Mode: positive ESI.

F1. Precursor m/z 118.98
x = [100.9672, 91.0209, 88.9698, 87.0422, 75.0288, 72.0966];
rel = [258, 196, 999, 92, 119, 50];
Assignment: Likely inorganic or metal-containing ion. This scan alone may not settle the call. Elutes at 73 s.

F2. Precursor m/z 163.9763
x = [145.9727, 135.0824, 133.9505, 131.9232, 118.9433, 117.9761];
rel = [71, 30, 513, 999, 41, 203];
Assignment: Likely inorganic or metal-containing ion. This scan alone may not settle the call. Elutes at 74 s.

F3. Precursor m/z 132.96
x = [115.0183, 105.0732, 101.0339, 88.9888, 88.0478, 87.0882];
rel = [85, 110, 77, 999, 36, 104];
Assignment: Likely inorganic or metal-containing ion. This scan alone may not settle the call. Elutes at 76 s.

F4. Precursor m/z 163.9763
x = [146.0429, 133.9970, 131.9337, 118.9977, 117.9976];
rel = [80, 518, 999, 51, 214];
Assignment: Likely inorganic or metal-containing ion. This scan alone may not settle the call. Elutes at 76 s.

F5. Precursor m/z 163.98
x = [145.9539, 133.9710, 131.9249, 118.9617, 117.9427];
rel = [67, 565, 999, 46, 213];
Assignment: Likely inorganic or metal-containing ion. This scan alone may not settle the call. Elutes at 77 s.

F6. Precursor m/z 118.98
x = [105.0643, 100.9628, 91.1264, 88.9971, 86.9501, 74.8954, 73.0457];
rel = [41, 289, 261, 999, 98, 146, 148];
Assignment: Likely inorganic or metal-containing ion. This scan alone may not settle the call. Elutes at 77 s.

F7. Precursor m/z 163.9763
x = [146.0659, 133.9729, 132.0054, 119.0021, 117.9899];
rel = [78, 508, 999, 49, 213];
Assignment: Likely inorganic or metal-containing ion. This scan alone may not settle the call. Elutes at 78 s.

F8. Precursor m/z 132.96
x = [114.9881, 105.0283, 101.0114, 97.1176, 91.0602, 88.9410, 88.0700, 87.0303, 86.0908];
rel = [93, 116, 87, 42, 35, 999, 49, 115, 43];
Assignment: Likely inorganic or metal-containing ion. This scan alone may not settle the call. Elutes at 79 s.

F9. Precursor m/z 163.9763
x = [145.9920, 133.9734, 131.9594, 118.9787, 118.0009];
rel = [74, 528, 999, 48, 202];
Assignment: Likely inorganic or metal-containing ion. This scan alone may not settle the call. Elutes at 79 s.

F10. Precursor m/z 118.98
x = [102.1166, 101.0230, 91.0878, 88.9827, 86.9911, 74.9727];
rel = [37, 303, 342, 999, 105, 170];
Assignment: Likely inorganic or metal-containing ion. This scan alone may not settle the call. Elutes at 79 s.

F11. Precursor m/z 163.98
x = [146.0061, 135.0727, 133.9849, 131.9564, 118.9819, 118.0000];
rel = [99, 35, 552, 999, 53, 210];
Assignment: Likely iron adduct ion: FeC6H6NO+. This scan alone may not settle the call. Elutes at 81 s.

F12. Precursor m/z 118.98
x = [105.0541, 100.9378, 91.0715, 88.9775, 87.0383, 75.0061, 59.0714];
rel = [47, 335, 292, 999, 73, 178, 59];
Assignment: Likely inorganic or metal-containing ion. This scan alone may not settle the call. Elutes at 81 s.

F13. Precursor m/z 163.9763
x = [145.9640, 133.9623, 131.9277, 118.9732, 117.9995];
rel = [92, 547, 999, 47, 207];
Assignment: Likely inorganic or metal-containing ion. This scan alone may not settle the call. Elutes at 82 s.

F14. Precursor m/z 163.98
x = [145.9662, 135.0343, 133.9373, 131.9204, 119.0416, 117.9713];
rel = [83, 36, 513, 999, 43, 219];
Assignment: Likely inorganic or metal-containing ion. This scan alone may not settle the call. Elutes at 83 s.

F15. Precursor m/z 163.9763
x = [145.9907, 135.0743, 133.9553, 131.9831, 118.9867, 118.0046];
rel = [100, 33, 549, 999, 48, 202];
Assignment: Likely inorganic or metal-containing ion. This scan alone may not settle the call. Elutes at 84 s.

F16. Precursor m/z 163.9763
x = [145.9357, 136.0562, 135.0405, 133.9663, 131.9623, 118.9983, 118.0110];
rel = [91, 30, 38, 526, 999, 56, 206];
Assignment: Likely inorganic or metal-containing ion. This scan alone may not settle the call. Elutes at 85 s.

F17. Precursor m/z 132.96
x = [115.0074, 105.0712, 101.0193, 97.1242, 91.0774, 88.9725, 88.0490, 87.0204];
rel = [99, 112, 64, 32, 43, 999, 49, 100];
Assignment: Likely inorganic or metal-containing ion. This scan alone may not settle the call. Elutes at 86 s.

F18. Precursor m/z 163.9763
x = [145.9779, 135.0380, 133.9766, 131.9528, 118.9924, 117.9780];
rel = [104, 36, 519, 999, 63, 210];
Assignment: Likely inorganic or metal-containing ion. This scan alone may not settle the call. Elutes at 86 s.

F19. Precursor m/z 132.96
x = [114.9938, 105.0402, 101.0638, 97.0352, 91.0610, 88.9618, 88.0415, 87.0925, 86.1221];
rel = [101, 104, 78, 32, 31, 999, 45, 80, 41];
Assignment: Likely inorganic or metal-containing ion. This scan alone may not settle the call. Elutes at 87 s.

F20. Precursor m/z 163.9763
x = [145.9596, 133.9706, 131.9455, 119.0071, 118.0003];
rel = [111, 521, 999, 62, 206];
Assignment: Likely inorganic or metal-containing ion. This scan alone may not settle the call. Elutes at 87 s.

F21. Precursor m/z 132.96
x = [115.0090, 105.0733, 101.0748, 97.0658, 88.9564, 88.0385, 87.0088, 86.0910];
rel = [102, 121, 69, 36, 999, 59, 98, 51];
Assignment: Likely inorganic or metal-containing ion. This scan alone may not settle the call. Elutes at 88 s.

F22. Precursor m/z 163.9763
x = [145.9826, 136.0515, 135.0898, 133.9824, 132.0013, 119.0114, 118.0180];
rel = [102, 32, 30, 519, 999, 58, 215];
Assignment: Likely inorganic or metal-containing ion. This scan alone may not settle the call. Elutes at 89 s.

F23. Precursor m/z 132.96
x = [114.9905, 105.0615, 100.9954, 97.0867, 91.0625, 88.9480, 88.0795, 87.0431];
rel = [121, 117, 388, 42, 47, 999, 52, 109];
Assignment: Likely inorganic or metal-containing ion. This scan alone may not settle the call. Elutes at 89 s.

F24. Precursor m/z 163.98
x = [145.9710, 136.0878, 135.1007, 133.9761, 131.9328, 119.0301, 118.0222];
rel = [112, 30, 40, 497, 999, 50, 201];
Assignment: Likely inorganic or metal-containing ion. This scan alone may not settle the call. Elutes at 90 s.

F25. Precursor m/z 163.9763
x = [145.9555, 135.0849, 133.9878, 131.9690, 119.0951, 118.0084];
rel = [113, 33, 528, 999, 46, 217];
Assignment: Likely inorganic or metal-containing ion. This scan alone may not settle the call. Elutes at 91 s.

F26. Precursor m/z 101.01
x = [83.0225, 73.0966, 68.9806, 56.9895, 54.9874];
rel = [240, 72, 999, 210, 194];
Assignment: Likely inorganic or metal-containing ion. This scan alone may not settle the call. Elutes at 93 s.

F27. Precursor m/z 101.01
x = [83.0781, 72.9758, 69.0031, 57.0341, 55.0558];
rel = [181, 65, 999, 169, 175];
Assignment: Likely inorganic or metal-containing ion. This scan alone may not settle the call. Elutes at 94 s.

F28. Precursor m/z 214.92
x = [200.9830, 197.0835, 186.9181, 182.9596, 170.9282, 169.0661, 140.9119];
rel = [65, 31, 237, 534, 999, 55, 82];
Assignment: Likely inorganic or metal-containing ion. This scan alone may not settle the call. Elutes at 96 s.

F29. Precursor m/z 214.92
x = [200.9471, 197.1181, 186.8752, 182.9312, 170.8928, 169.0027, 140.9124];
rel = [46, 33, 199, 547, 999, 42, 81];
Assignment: Likely inorganic or metal-containing ion. Elutes at 96 s.

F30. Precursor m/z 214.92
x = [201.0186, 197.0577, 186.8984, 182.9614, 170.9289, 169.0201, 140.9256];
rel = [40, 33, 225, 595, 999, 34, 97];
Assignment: Likely inorganic or metal-containing ion. Elutes at 97 s.

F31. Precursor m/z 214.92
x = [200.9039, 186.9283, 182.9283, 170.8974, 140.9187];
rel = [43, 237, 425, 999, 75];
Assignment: Likely inorganic or metal-containing ion. Elutes at 98 s.

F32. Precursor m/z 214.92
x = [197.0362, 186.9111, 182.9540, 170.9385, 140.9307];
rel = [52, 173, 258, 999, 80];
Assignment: Likely inorganic or metal-containing ion. This scan alone may not settle the call. Elutes at 99 s.

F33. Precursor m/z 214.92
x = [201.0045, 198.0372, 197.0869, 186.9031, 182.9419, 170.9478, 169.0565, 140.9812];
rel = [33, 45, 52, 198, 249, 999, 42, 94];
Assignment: Likely inorganic or metal-containing ion. Elutes at 100 s.

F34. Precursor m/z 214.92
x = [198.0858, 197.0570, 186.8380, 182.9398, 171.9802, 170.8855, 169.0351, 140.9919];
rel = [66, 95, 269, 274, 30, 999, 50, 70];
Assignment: Likely inorganic or metal-containing ion. Elutes at 101 s.

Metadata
Source: Homo sapiens
Instrument: LTQ Orbitrap Velos (Thermo Scientific)
Study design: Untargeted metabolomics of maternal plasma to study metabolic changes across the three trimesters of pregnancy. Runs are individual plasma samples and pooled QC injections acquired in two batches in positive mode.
Sample: material: maternal plasma
Title: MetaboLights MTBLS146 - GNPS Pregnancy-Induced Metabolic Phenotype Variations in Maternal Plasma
